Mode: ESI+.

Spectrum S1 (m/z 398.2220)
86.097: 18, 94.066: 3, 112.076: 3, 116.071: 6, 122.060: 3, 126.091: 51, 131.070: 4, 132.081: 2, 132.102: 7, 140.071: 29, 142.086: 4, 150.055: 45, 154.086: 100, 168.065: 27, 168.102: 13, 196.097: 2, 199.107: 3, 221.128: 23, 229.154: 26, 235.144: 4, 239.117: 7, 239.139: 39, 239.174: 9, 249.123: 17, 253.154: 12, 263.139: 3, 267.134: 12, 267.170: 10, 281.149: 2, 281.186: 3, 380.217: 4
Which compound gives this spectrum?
Low-mass fragments fit 116.071 C5H10NO2+, 86.097 C5H12N+. Retention time: 284 s.

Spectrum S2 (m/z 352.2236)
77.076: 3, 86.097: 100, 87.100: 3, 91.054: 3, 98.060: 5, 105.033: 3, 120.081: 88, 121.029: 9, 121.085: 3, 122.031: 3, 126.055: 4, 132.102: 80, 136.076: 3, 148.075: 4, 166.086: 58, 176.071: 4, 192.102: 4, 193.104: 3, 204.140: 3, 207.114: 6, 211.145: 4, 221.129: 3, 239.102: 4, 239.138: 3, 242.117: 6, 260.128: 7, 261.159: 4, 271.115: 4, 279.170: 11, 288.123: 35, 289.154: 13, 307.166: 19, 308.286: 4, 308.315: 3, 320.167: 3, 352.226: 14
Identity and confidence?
Best ion formula, uncertain: C18H30N3O4+. This ion alone may not settle the call. Retention time: 283 s.

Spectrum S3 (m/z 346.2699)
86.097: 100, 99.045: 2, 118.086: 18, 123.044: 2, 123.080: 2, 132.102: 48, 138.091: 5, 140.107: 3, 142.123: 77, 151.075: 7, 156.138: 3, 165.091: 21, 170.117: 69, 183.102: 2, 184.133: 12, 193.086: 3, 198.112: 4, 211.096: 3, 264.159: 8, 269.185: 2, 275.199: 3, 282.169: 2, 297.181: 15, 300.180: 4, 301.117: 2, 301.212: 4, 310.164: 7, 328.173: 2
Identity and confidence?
Fragments: 170.117 C9H16NO2+, 142.123 C8H16NO+, 86.097 C5H12N+. Best ion formula, uncertain: C17H36N3O4+. Retention time: 292 s.

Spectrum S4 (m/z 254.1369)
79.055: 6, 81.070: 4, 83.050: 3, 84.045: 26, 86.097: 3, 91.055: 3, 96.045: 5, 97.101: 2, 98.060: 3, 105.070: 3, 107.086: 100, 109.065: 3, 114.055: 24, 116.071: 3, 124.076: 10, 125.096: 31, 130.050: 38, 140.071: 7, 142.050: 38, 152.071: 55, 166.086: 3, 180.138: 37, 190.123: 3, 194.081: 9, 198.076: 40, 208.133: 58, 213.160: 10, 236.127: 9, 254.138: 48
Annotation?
Best ion formula, uncertain: C11H21NNaO4+. This scan alone may not settle the call. Retention time: 277 s.

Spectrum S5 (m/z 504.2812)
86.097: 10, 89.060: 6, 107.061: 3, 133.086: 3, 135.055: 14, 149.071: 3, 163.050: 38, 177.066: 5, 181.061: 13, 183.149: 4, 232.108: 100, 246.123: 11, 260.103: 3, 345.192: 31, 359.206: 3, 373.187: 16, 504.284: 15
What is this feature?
Low-mass fragments fit 89.060 C4H9O2+, 86.097 C5H12N+. Retention time: 278 s.

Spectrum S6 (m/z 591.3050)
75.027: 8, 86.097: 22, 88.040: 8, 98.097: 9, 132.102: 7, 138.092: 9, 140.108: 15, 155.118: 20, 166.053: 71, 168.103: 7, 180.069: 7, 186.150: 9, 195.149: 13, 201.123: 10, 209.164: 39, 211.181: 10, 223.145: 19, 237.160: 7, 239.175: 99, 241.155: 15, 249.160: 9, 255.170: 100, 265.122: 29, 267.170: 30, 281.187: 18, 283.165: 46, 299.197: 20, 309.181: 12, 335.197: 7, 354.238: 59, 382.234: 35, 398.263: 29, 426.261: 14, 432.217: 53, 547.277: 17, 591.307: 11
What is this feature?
Low-mass fragments fit 155.118 C8H15N2O+, 140.108 C8H14NO+, 138.092 C8H12NO+, 98.097 C6H12N+, 86.097 C5H12N+. Retention time: 289 s.

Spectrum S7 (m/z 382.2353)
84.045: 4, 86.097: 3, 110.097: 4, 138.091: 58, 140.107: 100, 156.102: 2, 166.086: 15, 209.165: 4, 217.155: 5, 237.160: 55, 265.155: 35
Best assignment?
Ranked ion formulas (unconfirmed): C19H32N3O5+ (score 0.16, explains 98%). Retention time: 289 s.

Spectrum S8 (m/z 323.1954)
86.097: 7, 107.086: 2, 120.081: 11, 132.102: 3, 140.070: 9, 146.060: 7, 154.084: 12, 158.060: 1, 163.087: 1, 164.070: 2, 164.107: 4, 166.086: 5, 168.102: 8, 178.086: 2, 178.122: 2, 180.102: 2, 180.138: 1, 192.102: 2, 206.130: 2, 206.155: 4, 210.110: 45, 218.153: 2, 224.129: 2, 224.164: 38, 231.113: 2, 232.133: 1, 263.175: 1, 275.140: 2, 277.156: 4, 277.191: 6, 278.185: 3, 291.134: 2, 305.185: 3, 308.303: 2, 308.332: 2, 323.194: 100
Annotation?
Assigned ions: 224.164 C13H22NO2+, 210.110 C9H17NNaO3+. Likely formula C15H28N2O4 ([M+Na]+, ion C15H28N2NaO4+). Retention time: 292 s.

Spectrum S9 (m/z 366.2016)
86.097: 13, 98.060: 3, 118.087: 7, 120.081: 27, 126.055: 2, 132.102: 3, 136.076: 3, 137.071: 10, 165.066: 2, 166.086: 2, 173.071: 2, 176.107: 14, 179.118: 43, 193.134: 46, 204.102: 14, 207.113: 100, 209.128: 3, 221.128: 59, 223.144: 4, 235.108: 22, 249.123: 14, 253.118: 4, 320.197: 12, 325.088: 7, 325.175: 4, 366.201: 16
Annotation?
Peaks explained: 221.128 C12H17N2O2+, 207.113 C11H15N2O2+, 193.134 C11H17N2O+, 179.118 C10H15N2O+. Best ion formula, uncertain: C18H28N3O5+. Retention time: 282 s.

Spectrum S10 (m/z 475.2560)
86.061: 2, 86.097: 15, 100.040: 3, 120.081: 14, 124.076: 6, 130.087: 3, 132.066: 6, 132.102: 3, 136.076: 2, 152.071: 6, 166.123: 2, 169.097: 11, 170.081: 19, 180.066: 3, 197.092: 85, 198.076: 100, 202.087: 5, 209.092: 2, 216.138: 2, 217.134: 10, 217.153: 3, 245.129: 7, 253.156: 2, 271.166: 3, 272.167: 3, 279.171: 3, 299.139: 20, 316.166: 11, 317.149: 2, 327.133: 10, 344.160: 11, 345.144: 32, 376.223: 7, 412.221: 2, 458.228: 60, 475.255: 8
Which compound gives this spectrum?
Ranked ion formulas (unconfirmed): C24H35N4O6+ (score 0.45, explains 100%). Losses from the precursor: NH3 to 458.228. Low-mass fragments fit 132.066 C5H10NO3+, 120.081 C8H10N+, 86.097 C5H12N+. Retention time: 278 s.

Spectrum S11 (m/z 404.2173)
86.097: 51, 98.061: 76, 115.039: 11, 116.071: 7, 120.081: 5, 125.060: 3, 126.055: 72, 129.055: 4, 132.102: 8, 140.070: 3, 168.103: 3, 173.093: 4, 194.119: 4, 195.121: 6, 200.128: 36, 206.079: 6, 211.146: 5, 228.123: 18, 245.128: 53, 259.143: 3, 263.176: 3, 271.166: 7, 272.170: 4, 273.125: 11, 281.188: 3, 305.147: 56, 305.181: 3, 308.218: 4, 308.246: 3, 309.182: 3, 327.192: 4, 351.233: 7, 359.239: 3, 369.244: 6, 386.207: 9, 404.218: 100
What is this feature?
Losses from the precursor: H2O to 386.207. Low-mass fragments fit 132.102 C6H14NO2+, 116.071 C5H10NO2+, 115.039 C5H7O3+, 98.061 C5H8NO+, 86.097 C5H12N+. Retention time: 291 s.

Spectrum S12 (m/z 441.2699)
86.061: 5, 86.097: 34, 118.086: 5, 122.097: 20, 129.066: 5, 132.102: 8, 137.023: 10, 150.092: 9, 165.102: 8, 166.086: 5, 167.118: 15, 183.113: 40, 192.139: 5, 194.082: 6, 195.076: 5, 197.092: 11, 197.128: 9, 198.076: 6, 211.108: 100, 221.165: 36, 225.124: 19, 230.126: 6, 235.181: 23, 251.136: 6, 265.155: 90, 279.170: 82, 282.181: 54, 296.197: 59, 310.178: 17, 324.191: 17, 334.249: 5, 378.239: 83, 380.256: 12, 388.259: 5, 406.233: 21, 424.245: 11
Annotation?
Ranked ion formulas (unconfirmed): C21H37N4O6+ (score 0.49, explains 100%). Losses from the precursor: NH3 to 424.245, H2O + NH3 to 406.233. Low-mass fragments fit 150.092 C9H12NO+, 122.097 C8H12N+, 86.097 C5H12N+. Retention time: 291 s.

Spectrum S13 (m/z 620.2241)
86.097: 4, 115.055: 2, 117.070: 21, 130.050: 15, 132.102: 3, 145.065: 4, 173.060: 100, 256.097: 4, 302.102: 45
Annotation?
Low-mass fragments fit 130.050 C5H8NO3+, 117.070 C9H9+. Retention time: 281 s.

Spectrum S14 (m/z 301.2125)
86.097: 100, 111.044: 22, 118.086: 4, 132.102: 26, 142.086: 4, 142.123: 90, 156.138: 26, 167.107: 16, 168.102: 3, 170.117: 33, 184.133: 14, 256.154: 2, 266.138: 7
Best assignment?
Tentatively CCCC(=O)NC(C(=O)NC(C(=O)O)C(C)C)C(C)CC or a related isomer (C15H28N2O4, [M+H]+). Retention time: 284 s.
Possible structures for C15H28N2O4 [M+H]+ (probability): CCCC(=O)NC(C(=O)NC(C(=O)O)C(C)C)C(C)CC: 0.19; CCCC(=O)NC(C(=O)NC(C(=O)O)C(C)CC)C(C)C: 0.04; not listed: 0.77

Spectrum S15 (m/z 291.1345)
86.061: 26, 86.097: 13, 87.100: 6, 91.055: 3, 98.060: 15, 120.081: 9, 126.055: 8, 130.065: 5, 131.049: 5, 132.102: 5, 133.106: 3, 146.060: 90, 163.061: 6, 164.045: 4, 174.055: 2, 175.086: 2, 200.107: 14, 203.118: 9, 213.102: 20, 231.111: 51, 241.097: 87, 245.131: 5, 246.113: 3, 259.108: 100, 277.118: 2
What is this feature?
Main product ions: 259.108 C14H15N2O3+, 146.060 C9H8NO+. Likely formula C15H18N2O4 ([M+H]+, ion C15H19N2O4+). Retention time: 286 s.

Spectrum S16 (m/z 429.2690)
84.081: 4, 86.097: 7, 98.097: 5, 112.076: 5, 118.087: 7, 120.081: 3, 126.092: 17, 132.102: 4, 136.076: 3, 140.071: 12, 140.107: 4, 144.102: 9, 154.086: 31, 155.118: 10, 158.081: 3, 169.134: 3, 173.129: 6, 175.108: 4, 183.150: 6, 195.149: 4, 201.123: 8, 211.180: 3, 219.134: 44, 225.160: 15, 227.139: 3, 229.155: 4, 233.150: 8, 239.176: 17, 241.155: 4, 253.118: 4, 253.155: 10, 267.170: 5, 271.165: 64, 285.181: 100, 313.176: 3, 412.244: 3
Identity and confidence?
Best ion formula, uncertain: C20H37N4O6+. This scan alone may not settle the call. Retention time: 281 s.

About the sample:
Sample origin: Alteromonas
MS platform: Q Exactive
Sample metadata: medium: iron-free medium; extract: PPL SPE, acidified to pH 2; method: native ESI with post-column iron addition; genotype: wild type
Data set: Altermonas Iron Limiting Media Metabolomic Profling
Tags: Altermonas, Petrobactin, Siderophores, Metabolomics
